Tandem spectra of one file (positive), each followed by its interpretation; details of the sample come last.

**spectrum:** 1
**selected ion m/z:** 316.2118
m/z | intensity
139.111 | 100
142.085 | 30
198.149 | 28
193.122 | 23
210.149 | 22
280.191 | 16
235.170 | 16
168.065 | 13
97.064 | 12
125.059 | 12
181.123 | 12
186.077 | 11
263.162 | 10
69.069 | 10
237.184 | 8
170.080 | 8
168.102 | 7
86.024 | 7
Best ion formula, uncertain: C16H30NO5+. (p = 0.83). It comes off at 4.0 min.
Fragment ions: 280.191: C16H26NO3+ | 263.162: C16H23O3+ | 237.184: C15H25O2+ | 210.149: C12H20NO2+ | 170.080: C8H12NO3+ | 168.102: C9H14NO2+ | 168.065: C8H10NO3+ | 142.085: C7H12NO2+ | 139.111: C9H15O+ | 125.059: C7H9O2+ | 97.064: C6H9O+ | 86.024: C3H4NO2+ | 69.069: C5H9+

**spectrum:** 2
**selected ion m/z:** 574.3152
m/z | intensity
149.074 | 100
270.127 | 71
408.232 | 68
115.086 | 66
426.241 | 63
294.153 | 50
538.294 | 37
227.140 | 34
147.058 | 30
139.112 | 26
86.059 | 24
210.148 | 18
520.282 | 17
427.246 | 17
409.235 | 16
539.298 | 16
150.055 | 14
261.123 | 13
Losses from the precursor: 3 H2O to 520.282. Fragments with one fitting formula: 139.112 C9H15O+, 115.086 C5H11N2O+, 86.059 C4H8NO+. Candidate ion formulas, none certain: C27H48N3O8S+, score 0.26. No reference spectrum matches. It comes off at 4.1 min.

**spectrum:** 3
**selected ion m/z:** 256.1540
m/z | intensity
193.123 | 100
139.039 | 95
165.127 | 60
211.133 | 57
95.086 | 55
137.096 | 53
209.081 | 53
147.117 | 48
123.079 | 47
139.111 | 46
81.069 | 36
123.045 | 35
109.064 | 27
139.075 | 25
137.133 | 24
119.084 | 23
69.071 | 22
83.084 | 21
Best ion formula, uncertain: C13H22NO4+. This spectrum alone may not be enough to confirm it. (p = 0.74). It comes off at 4.1 min.
Fragment ions: 211.133: C12H19O3+ | 165.127: C11H17O+ | 147.117: C11H15+ | 139.111: C9H15O+ | 139.075: C8H11O2+ | 139.039: C7H7O3+ | 137.096: C9H13O+ | 119.084: C9H11+ | 109.064: C7H9O+ | 95.086: C7H11+ | 83.084: C6H11+ | 81.069: C6H9+

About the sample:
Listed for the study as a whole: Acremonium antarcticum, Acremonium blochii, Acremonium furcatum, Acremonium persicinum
Acquired on: impact HD
Preparation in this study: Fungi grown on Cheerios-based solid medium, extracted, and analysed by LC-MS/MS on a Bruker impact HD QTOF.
Medium: Cheerios-based medium
Material: fungal culture extract
Study: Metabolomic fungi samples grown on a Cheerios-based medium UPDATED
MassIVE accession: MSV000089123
